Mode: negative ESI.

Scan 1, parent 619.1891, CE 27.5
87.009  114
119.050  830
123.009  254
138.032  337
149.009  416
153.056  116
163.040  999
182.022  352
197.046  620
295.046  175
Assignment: Candidate ion formulas, none certain: C26H35O17- (93% of fragment height). Top candidate: [M-H]- of C26H36O17. Under C26H35O17-: fragments: 295.046 C13H11O8-, 197.046 C9H9O5-, 163.040 C9H7O3-, 153.056 C8H9O3-, 149.009 C4H5O6-, 119.050 C8H7O-, 87.009 C3H3O3-.

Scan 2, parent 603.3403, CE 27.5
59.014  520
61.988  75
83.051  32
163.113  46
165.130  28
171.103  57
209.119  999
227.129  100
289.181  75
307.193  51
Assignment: Candidate ion formulas, none certain: C31H47N4O8- (92% of fragment height). Small ions: 171.103 C9H15O3-, 59.014 C2H3O2-.

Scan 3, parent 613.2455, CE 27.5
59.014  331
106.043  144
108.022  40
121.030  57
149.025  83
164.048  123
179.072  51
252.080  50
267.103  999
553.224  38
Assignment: Candidate ion formulas, none certain: C36H37O9- (100% of fragment height). Small ions: 59.014 C2H3O2-.

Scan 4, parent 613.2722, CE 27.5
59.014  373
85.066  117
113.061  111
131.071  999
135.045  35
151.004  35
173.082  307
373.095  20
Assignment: Candidate ion formulas, none certain: C27H41N4O12- (94% of fragment height). Small ions: 131.071 C6H11O3-, 113.061 C6H9O2-, 85.066 C5H9O-, 59.014 C2H3O2-.

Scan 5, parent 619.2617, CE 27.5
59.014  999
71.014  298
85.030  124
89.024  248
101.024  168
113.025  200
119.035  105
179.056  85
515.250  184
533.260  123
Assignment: Ion C28H43O15-, likely [M-H]- of C28H44O15; structure open.
Annotated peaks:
- m/z 59.014 C2H3O2-
- m/z 71.014 C3H3O2-
- m/z 85.030 C4H5O2-
- m/z 89.024 C3H5O3-
- m/z 101.024 C4H5O3-
- m/z 113.025 C5H5O3-
- m/z 119.035 C4H7O4-
- m/z 179.056 C6H11O6-
- m/z 515.250 C25H39O11-
- m/z 533.260 C25H41O12- (loss of C3H2O3)

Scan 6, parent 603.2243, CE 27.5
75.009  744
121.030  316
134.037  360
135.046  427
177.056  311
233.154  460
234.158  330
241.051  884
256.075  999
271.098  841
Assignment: Small ions: 75.009 C2H3O3-.

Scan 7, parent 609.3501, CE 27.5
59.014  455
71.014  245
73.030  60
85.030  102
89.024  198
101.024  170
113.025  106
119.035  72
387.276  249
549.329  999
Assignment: Candidate ion formulas, none certain: C29H53O13- (100% of fragment height). Under C29H53O13-: main product ions: 549.329 C27H49O11-, 387.276 C21H39O6-, 119.035 C4H7O4-, 113.025 C5H5O3-, 101.024 C4H5O3-, 89.024 C3H5O3-, 85.030 C4H5O2-, 73.030 C3H5O2-, 71.014 C3H3O2-, 59.014 C2H3O2-. Neutral losses: C2H4O2 to 549.329.

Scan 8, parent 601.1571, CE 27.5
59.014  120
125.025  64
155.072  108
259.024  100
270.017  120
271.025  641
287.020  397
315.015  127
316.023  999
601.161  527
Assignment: Candidate ion formulas, none certain: C29H29O14- (97% of fragment height). Top candidate: [M-H]- of C29H30O14. Under C29H29O14-: assigned ions: 259.024 C13H7O6-, 155.072 C8H11O3-, 125.025 C6H5O3-, 59.014 C2H3O2-.

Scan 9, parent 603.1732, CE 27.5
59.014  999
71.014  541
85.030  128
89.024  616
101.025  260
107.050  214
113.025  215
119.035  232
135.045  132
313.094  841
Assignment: Best ion formula, uncertain: C29H31O14-.
Annotated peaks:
- m/z 59.014 C2H3O2-
- m/z 71.014 C3H3O2-
- m/z 85.030 C4H5O2-
- m/z 89.024 C3H5O3-
- m/z 101.025 C4H5O3-
- m/z 107.050 C7H7O-
- m/z 113.025 C5H5O3-
- m/z 119.035 C4H7O4-
- m/z 135.045 C8H7O2-
- m/z 313.094 C14H17O8-

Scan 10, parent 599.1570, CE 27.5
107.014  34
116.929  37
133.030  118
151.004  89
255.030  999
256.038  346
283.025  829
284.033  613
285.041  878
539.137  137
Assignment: Candidate ion formulas, none certain: C21H31N2O18- (95% of fragment height); C33H27O11- (95% of fragment height). Neutral losses: C2H4O2 to 539.137.

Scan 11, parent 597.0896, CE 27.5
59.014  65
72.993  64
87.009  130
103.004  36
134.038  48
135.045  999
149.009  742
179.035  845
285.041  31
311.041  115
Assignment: Candidate ion formulas, none certain: C28H21O15- (95% of fragment height). Top candidate: [M-H]- of C28H22O15. Under C28H21O15-: assigned ions: 311.041 C13H11O9-, 179.035 C9H7O4-, 149.009 C4H5O6-, 135.045 C8H7O2-, 87.009 C3H3O3-, 72.993 C2HO3-, 59.014 C2H3O2-.

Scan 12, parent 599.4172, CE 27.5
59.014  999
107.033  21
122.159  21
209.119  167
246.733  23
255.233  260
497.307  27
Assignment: Candidate ion formulas, none certain: C33H59O9- (76% of fragment height). Under C33H59O9-: assigned ions: 255.233 C16H31O2-, 209.119 C12H17O3-, 59.014 C2H3O2-.

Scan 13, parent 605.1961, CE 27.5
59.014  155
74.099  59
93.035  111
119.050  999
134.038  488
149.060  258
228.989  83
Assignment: Candidate ion formulas, none certain: C32H33N2O8S- (93% of fragment height). Small ions: 93.035 C6H5O-, 59.014 C2H3O2-.

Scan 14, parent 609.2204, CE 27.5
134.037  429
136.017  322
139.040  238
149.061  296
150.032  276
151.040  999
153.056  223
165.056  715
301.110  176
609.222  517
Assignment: Candidate ion formulas, none certain: C29H37O14- (92% of fragment height). Small ions: 153.056 C8H9O3-, 139.040 C7H7O3-.

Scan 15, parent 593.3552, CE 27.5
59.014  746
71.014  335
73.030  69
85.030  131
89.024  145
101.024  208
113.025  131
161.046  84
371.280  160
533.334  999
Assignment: Best ion formula, uncertain: C29H53O12-.
Annotated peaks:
- m/z 59.014 C2H3O2-
- m/z 71.014 C3H3O2-
- m/z 73.030 C3H5O2-
- m/z 85.030 C4H5O2-
- m/z 89.024 C3H5O3-
- m/z 101.024 C4H5O3-
- m/z 113.025 C5H5O3-
- m/z 161.046 C6H9O5-
- m/z 371.280 C21H39O5-
- m/z 533.334 C27H49O10- (loss of C2H4O2)

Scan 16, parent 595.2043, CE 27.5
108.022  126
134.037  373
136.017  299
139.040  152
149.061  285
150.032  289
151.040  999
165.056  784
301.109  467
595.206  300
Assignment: Best ion formula, uncertain: C28H35O14-.
Annotated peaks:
- m/z 108.022 C6H4O2-•
- m/z 134.037 C8H6O2-•
- m/z 136.017 C7H4O3-•
- m/z 139.040 C7H7O3-
- m/z 149.061 C9H9O2-
- m/z 150.032 C8H6O3-•
- m/z 151.040 C8H7O3-
- m/z 165.056 C9H9O3-
- m/z 301.109 C17H17O5-
- m/z 595.206 precursor

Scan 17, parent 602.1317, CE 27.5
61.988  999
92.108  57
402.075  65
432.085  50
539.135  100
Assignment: Candidate ion formulas, none certain: C31H24NO12- (82% of fragment height).

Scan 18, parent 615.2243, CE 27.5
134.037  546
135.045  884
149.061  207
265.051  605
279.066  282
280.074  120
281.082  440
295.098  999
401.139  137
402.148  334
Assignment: Best ion formula, uncertain: C35H35O10-.
Annotated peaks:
- m/z 134.037 C8H6O2-•
- m/z 135.045 C8H7O2-
- m/z 149.061 C9H9O2-
- m/z 265.051 C16H9O4-
- m/z 279.066 C17H11O4-
- m/z 280.074 C17H12O4-•
- m/z 281.082 C17H13O4-
- m/z 295.098 C18H15O4-
- m/z 401.139 C25H21O5-
- m/z 402.148 C25H22O5-•

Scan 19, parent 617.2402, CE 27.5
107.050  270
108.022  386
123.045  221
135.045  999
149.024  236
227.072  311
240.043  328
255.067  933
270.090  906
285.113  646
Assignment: Candidate ion formulas, none certain: C35H37O10- (100% of fragment height). Small ions: 123.045 C7H7O2-, 107.050 C7H7O-.

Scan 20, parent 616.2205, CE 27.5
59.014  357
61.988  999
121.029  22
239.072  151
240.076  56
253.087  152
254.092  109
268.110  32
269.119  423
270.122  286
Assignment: Candidate ion formulas, none certain: C22H38N3O17- (98% of fragment height). Small ions: 59.014 C2H3O2-.

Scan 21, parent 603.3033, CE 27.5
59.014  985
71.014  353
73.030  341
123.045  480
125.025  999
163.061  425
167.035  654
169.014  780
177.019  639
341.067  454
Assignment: Candidate ion formulas, none certain: C30H43N4O9- (96% of fragment height). Small ions: 163.061 C6H11O5-, 125.025 C6H5O3-, 123.045 C7H7O2-, 73.030 C3H5O2-, 71.014 C3H3O2-, 59.014 C2H3O2-.

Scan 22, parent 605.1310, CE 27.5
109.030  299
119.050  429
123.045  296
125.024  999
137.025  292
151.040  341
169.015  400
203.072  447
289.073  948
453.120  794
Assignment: Candidate ion formulas, none certain: C31H25O13- (100% of fragment height); C19H29N2O20- (97% of fragment height). Small ions: 125.024 C6H5O3-, 123.045 C7H7O2-, 109.030 C6H5O2-.

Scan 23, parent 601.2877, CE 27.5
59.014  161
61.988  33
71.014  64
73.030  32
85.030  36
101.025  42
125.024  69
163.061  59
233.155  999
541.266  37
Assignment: Best ion formula, uncertain: C29H45O13-.
Annotated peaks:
- m/z 59.014 C2H3O2-
- m/z 71.014 C3H3O2-
- m/z 101.025 C4H5O3-
- m/z 125.024 C6H5O3-
- m/z 163.061 C6H11O5-
- m/z 233.155 C15H21O2-

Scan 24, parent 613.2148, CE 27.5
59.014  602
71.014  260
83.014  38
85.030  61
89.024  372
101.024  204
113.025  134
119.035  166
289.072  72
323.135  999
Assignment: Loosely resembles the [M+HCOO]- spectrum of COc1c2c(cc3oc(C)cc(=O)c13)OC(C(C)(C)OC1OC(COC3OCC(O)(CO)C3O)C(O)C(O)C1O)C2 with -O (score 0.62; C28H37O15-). Candidate ion formulas, none certain: C28H37O15- (100% of fragment height). Top candidate: [M-H]- of C28H38O15. Under C28H37O15-: peaks explained: 323.135 C13H23O9-, 289.072 C15H13O6-, 119.035 C4H7O4-, 113.025 C5H5O3-, 101.024 C4H5O3-, 89.024 C3H5O3-, 85.030 C4H5O2-, 71.014 C3H3O2-, 59.014 C2H3O2-.

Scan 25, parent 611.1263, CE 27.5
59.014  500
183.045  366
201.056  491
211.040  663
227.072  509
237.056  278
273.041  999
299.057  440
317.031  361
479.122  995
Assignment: Best ion formula, uncertain: C26H27O17-.
Annotated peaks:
- m/z 59.014 C2H3O2-
- m/z 183.045 C12H7O2-
- m/z 201.056 C12H9O3-
- m/z 211.040 C13H7O3-
- m/z 227.072 C14H11O3-
- m/z 237.056 C15H9O3-
- m/z 273.041 C14H9O6-
- m/z 299.057 C16H11O6-
- m/z 317.031 C15H9O8-
- m/z 479.122 C22H23O12-

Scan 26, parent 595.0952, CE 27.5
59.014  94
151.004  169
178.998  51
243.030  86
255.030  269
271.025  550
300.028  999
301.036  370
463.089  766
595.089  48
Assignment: Best ion formula, uncertain: C25H23O17-.
Annotated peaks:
- m/z 59.014 C2H3O2-
- m/z 243.030 C13H7O5-
- m/z 300.028 C15H8O7-•
- m/z 301.036 C15H9O7-
- m/z 463.089 C21H19O12-
- m/z 595.089 precursor

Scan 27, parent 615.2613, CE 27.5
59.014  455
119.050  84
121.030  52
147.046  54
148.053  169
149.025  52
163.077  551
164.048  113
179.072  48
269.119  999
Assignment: Candidate ion formulas, none certain: C24H43N2O16- (90% of fragment height); C36H39O9- (87% of fragment height). Small ions: 59.014 C2H3O2-.

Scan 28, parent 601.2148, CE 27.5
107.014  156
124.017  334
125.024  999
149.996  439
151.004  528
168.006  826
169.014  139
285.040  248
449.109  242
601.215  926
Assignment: Best ion formula, uncertain: C27H37O15-.
Annotated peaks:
- m/z 124.017 C6H4O3-•
- m/z 125.024 C6H5O3-
- m/z 168.006 C7H4O5-•
- m/z 169.014 C7H5O5-
- m/z 285.040 C15H9O6-
- m/z 601.215 precursor

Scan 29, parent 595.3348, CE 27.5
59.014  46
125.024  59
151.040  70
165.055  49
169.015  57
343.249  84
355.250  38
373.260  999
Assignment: Best ion formula, uncertain: C28H51O13-.
Annotated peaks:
- m/z 59.014 C2H3O2-
- m/z 125.024 C6H5O3-
- m/z 151.040 C8H7O3-
- m/z 165.055 C9H9O3-
- m/z 169.015 C7H5O5-
- m/z 343.249 C19H35O5-
- m/z 373.260 C20H37O6-

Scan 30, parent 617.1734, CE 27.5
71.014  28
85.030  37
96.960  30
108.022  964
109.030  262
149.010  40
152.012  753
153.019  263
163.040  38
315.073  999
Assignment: Candidate ion formulas, none certain: C26H33O17- (97% of fragment height). Top candidate: [M-H]- of C26H34O17. Under C26H33O17-: fragment formulas: 315.073 C13H15O9-, 153.019 C7H5O4-, 149.010 C4H5O6-, 109.030 C6H5O2-.

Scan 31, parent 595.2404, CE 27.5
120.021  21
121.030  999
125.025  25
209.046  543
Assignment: Candidate ion formulas, none certain: C29H39O13- (100% of fragment height). Top candidate: [M-H]- of C29H40O13. Under C29H39O13-: fragment formulas: 209.046 C10H9O5-, 121.030 C7H5O2-.

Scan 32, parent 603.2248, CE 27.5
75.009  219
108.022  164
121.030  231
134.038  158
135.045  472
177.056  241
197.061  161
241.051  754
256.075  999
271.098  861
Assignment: Candidate ion formulas, none certain: C34H35O10- (100% of fragment height). Small ions: 75.009 C2H3O3-.

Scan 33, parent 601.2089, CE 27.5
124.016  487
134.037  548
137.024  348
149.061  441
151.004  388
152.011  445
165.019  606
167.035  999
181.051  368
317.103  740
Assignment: Best ion formula, uncertain: C34H33O10-.
Annotated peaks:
- m/z 124.016 C6H4O3-•
- m/z 134.037 C8H6O2-•
- m/z 137.024 C7H5O3-
- m/z 149.061 C9H9O2-
- m/z 152.011 C7H4O4-•
- m/z 165.019 C8H5O4-
- m/z 167.035 C8H7O4-
- m/z 181.051 C9H9O4-
- m/z 317.103 C17H17O6-

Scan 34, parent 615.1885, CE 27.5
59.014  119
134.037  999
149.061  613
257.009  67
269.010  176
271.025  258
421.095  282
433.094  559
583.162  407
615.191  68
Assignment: Candidate ion formulas, none certain: C22H35N2O18- (100% of fragment height). Neutral losses: CH4O to 583.162. Small ions: 59.014 C2H3O2-.

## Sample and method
Source given for the study: Cercis glabra
MS platform: Q Exactive
Title: Reference metabolome of Cercis glabra, several tissues, redundant spectra removed
